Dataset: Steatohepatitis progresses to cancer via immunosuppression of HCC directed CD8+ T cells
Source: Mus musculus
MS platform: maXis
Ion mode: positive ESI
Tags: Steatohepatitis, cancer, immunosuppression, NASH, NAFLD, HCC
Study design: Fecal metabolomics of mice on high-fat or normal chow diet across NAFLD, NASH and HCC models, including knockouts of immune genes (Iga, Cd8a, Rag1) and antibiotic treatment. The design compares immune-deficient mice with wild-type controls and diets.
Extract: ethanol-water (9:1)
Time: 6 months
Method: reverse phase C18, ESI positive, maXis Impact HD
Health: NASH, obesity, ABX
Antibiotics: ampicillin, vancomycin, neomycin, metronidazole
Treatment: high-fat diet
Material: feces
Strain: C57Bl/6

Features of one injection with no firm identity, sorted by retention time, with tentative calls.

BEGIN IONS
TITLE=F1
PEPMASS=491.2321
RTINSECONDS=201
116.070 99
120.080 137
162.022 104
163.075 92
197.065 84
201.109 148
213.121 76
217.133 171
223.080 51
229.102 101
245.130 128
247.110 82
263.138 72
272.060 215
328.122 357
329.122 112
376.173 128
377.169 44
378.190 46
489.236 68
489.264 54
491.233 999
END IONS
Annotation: Tentative composition C24H35N4O5S+.
Assigned peaks: 491.233 = precursor; 378.190 = C18H26N4O5+•; 377.169 = C23H25N2OS+; 328.122 = C15H22NO5S+; 272.060 = C11H14NO5S+; 263.138 = C14H19N2O3+; 247.110 = C16H13N3+•; 223.080 = C12H15O2S+; 217.133 = C13H17N2O+; 163.075 = C10H11O2+; 162.022 = C5H8NO3S+; 120.080 = C8H10N+

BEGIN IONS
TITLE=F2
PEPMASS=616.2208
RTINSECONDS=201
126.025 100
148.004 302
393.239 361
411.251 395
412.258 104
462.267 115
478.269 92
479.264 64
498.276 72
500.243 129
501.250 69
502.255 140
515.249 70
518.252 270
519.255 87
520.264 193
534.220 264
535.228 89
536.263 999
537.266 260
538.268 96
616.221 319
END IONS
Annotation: Tentative composition C26H43NNaO10S2+.
Assigned peaks: 616.221 = precursor; 534.220 = C24H40NO8S2+ (C2H3NaO2 lost); 520.264 = C26H41NaO9+•; 412.258 = C24H37NaO4+•; 411.251 = C24H36NaO4+; 148.004 = C2H7NNaO3S+

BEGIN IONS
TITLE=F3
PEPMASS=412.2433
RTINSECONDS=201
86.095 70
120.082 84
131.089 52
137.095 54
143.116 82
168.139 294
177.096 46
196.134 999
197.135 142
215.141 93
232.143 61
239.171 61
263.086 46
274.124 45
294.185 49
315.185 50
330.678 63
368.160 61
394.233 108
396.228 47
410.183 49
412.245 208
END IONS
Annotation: Tentative composition C20H34N3O6+. This scan alone may not settle the call.
Assigned peaks: 412.245 = precursor; 394.233 = C20H32N3O5+ (H2O lost); 196.134 = C11H18NO2+; 120.082 = C8H10N+

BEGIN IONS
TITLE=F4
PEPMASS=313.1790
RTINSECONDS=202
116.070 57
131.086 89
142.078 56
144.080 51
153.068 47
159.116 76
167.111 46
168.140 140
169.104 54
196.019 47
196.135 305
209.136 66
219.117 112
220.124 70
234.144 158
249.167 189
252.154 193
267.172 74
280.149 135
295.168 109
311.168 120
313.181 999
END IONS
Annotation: Tentative composition C20H25O3+. This scan alone may not settle the call. Some main peaks are unassigned, so the spectrum may be mixed.

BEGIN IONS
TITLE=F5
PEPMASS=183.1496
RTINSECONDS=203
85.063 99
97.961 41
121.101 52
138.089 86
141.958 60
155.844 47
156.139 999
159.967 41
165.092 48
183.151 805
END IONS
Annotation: Losses from the precursor: HCN to 156.139. By mass alone: 121.101 C9H13+.

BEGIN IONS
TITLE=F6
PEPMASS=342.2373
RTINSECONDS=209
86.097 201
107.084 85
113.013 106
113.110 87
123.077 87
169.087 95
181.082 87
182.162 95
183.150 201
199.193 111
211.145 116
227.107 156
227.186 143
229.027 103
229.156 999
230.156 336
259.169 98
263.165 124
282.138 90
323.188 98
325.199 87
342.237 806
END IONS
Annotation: Tentative composition C17H32N3O4+. This scan alone may not settle the call.

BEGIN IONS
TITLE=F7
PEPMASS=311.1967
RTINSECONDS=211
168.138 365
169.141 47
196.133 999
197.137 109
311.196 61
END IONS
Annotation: C16H27N2O4+; most likely C16H26N2O4 as [M+H]+. No structure assigned.
Assigned peaks: 311.196 = precursor; 196.133 = C11H18NO2+; 168.138 = C10H18NO+
Possible structures for C16H26N2O4 [M+H]+ (probability): 0.13 CC(C)(C)CC(=O)N1CCCC1C(=O)N1CCC(C(=O)O)C1; 0.06 CCCCCC(=O)N1CCCC1C(=O)N1CCCC1C(=O)O (in silico); 0.81 other

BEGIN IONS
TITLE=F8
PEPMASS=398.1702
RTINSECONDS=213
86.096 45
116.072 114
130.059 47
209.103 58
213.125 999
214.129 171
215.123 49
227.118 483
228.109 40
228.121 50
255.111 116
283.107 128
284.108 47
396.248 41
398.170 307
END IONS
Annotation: The ion is C21H24N3O5+. This scan alone may not settle the call.

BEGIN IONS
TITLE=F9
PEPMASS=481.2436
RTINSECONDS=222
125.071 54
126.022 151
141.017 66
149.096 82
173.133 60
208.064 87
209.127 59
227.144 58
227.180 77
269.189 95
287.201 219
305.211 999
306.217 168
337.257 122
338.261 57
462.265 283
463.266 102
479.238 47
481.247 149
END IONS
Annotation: Losses from the precursor: C6H8O6 to 305.211. By mass alone: 149.096 C10H13O+, 125.071 C6H9N2O+.

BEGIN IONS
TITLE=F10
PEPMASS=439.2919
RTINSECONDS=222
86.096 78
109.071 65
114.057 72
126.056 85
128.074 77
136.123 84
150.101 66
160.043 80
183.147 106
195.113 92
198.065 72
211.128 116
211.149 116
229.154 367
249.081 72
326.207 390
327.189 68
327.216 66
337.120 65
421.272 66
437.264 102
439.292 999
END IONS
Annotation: Tentative composition C22H39N4O5+.
Assigned peaks: 439.292 = precursor; 326.207 = C16H28N3O4+; 229.154 = C11H21N2O3+; 211.149 = C16H19+; 198.065 = C11H8N3O+; 195.113 = C10H15N2O2+; 86.096 = C5H12N+
Possible structures for C22H38N4O5 [M+H]+ (probability): 0.08 CC(C)CC(N)C(=O)N1CCCC1C(=O)N1CCCC1C(=O)NC(CC(C)C)C(=O)O; 0.03 CCC(C)C(N)C(=O)N1CCCC1C(=O)N1CCCC1C(=O)NC(CC(C)C)C(=O)O (in silico); 0.03 CCC(C)C(NC(=O)C1CCCN1C(=O)C1CCCN1C(=O)C(N)CC(C)C)C(=O)O (in silico); 0.86 other

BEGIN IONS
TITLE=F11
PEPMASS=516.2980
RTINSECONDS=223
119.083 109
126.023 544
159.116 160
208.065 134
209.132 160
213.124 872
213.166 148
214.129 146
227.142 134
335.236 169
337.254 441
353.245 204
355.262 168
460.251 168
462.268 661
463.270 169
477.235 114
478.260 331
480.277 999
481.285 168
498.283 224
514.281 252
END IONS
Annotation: Likely taurohyocholic acid, CC(CCC(=O)NCCS(=O)(=O)O)C1CCC2C3C(O)C(O)C4CC(O)CCC4(C)C3CCC12C or a close isomer (C26H45NO7S, [M+H]+). Likely class: Steroids and steroid derivatives.
Assigned peaks: 481.285 = C26H43NO5S+•; 480.277 = C26H42NO5S+ (2 H2O lost); 462.268 = C26H40NO4S+ (3 H2O lost); 355.262 = C24H35O2+; 337.254 = C24H33O+; 209.132 = C16H17+; 159.116 = C12H15+; 126.023 = C2H8NO3S+
Possible structures for C26H45NO7S [M+H]+ (probability): 0.24 taurohyocholic acid, CC(CCC(=O)NCCS(=O)(=O)O)C1CCC2C3C(O)C(O)C4CC(O)CCC4(C)C3CCC12C; 0.05 CC(CCC(=O)NCCS(=O)(=O)O)C1CCC2C3CC(O)C4CC(O)CCC4(C)C3CC(O)C12C; 0.03 CC(CCC(=O)NCCS(=O)(=O)O)C1CCC2C3(O)CCC4CC(O)CCC4(C)C3CC(O)C12C; 0.68 other

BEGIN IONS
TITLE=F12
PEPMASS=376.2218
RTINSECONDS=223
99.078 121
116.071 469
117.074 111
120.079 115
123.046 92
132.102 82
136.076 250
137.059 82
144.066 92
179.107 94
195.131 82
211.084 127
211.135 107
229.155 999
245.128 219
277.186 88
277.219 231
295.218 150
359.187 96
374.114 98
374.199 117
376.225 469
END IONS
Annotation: C20H30N3O4+; most likely C20H29N3O4 as [M+H]+. No structure assigned. This scan alone may not settle the call.
Assigned peaks: 376.225 = precursor; 245.128 = C14H17N2O2+; 229.155 = C11H21N2O3+; 211.135 = C15H17N+•; 211.084 = C10H13NO4+•; 179.107 = C11H15O2+; 144.066 = C6H10NO3+; 137.059 = C8H9O2+; 136.076 = C8H10NO+; 132.102 = C6H14NO2+; 116.071 = C5H10NO2+
Possible structures for C20H29N3O4 [M+H]+ (probability): 0.27 Phe-Pro-Ile, CCC(C)C(NC(=O)C1CCCN1C(=O)C(N)Cc1ccccc1)C(=O)O; 0.14 CC(C)C(NC(=O)C1CCN(C(=O)C(N)Cc2ccccc2)CC1)C(=O)O; 0.59 other

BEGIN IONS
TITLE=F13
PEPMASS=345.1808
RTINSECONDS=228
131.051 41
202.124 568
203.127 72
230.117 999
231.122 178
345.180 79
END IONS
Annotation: C19H25N2O4+; most likely C19H24N2O4 as [M+H]+. No structure assigned.
Assigned peaks: 345.180 = precursor; 230.117 = C14H16NO2+; 202.124 = C13H16NO+
Possible structures for C19H24N2O4 [M+H]+ (probability): 0.16 CC(C)C(NC(=O)C=Cc1ccccc1)C(=O)N1CCCC1C(=O)O; 0.07 O=C(O)C1CCCN1C(=O)C1CCCN1C(=O)CCc1ccccc1 (in silico); 0.77 other

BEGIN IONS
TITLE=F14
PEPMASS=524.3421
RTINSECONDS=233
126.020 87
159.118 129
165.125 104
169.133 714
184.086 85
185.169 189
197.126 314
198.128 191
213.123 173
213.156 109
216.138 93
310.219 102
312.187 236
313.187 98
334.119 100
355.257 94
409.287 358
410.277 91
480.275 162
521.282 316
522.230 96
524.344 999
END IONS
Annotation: Tentative composition C26H46N5O6+. This scan alone may not settle the call.

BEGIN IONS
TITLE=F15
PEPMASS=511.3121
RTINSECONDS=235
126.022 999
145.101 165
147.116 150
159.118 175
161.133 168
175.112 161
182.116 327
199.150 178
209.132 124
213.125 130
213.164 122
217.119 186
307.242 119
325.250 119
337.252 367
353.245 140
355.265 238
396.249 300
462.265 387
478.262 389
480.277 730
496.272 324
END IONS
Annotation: C25H43N4O7+; most likely C25H42N4O7 as [M+H]+. No structure assigned. This scan alone may not settle the call.
Assigned peaks: 396.249 = C20H34N3O5+; 353.245 = C19H33N2O4+; 307.242 = C23H31+; 217.119 = C9H17N2O4+; 213.164 = C16H21+; 213.125 = C13H15N3+•; 209.132 = C16H17+; 182.116 = C8H14N4O+•; 175.112 = C12H15O+; 161.133 = C12H17+; 145.101 = C11H13+

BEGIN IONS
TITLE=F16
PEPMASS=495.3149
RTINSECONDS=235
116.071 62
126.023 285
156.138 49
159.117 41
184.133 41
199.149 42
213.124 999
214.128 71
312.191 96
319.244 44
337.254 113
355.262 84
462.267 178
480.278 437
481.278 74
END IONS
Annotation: Tentative composition C25H43N4O6+.
Assigned peaks: 312.191 = C15H26N3O4+; 213.124 = C10H17N2O3+; 199.149 = C15H19+; 184.133 = C10H18NO2+; 159.117 = C12H15+; 156.138 = C9H18NO+; 116.071 = C5H10NO2+

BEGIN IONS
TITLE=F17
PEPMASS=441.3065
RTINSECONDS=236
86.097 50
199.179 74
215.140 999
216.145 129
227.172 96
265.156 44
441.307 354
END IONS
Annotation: C22H41N4O5+; most likely C22H40N4O5 as [M+H]+. No structure assigned. Likely class: Polypeptides. This scan alone may not settle the call.
Assigned peaks: 441.307 = precursor; 215.140 = C10H19N2O3+; 86.097 = C5H12N+
Possible structures for C22H40N4O5 [M+H]+ (probability): 0.04 CCC(C)C(NC(=O)C(N)CC(C)C)C(=O)N1CCCC1C(=O)NC(C(=O)O)C(C)C (in silico); 0.04 CC(C)CC(N)C(=O)NC(CC(C)C)C(=O)N1CCCC1C(=O)NC(C(=O)O)C(C)C (in silico); 0.03 CCC(C)C(N)C(=O)NC(C(=O)N1CCCC1C(=O)NC(C(=O)O)C(C)C)C(C)CC (in silico); 0.89 other

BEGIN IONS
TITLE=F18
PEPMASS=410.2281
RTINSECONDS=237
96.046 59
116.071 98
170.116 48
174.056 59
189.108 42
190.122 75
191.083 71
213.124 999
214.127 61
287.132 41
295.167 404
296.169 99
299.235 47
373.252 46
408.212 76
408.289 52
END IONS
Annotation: Tentative composition C20H32N3O6+.
Assigned peaks: 213.124 = C10H17N2O3+; 116.071 = C5H10NO2+
Possible structures for C20H31N3O6 [M+H]+ (probability): 0.37 CC(C)(C)OC(=O)N1CCCC1C(=O)N1CCCC1C(=O)N1CCCC1C(=O)O; 0.14 O=CN(O)CC(CC1CCCC1)C(=O)N1CCCC1C(=O)NC(=O)OC1CCC1; 0.49 other

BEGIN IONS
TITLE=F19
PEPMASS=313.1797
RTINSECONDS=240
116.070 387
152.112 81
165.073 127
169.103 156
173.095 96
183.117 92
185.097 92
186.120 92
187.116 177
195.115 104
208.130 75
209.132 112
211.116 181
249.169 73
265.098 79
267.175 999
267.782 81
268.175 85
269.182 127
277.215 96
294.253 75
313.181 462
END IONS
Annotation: The ion is C20H25O3+.

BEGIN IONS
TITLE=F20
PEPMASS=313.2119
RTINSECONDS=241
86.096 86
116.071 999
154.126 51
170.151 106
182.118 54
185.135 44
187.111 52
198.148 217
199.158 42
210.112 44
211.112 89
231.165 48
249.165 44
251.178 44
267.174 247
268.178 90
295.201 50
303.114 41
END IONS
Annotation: C16H29N2O4+; most likely C16H28N2O4 as [M+H]+. No structure assigned. Likely class: Carboxylic acids and derivatives. This scan alone may not settle the call.
Assigned peaks: 210.112 = C11H16NO3+; 187.111 = C13H15O+; 182.118 = C10H16NO2+; 116.071 = C5H10NO2+; 86.096 = C5H12N+

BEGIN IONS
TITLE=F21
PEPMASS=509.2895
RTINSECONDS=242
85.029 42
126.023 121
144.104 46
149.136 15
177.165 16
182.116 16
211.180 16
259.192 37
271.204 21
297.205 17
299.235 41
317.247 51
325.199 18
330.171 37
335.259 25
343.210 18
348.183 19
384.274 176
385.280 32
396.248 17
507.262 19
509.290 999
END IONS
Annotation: C23H45N2O8S+; most likely C23H44N2O8S as [M+H]+. No structure assigned. This scan alone may not settle the call.
Assigned peaks: 509.290 = precursor; 384.274 = C21H38NO5+; 335.259 = C21H35O3+; 317.247 = C21H33O2+; 297.205 = C17H29O4+; 211.180 = C12H23N2O+; 177.165 = C13H21+; 126.023 = C2H8NO3S+; 85.029 = C4H5O2+
Possible structures for C23H44N2O8S [M+H]+ (probability): 0.17 C[N+](C)(C)CC(CC(=O)[O-])OC(=O)CCCCCCCCCCCCC(=O)NCCS(=O)(=O)O (in silico); 0.83 other

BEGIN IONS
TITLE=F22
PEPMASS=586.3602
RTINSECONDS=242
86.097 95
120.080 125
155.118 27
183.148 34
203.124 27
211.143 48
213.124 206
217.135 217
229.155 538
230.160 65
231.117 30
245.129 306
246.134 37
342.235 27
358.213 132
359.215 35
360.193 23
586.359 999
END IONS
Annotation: By mass alone: 155.118 C8H15N2O+, 86.097 C5H12N+. Often a marker: 86.097 (leucine or isoleucine immonium); isomers are possible.
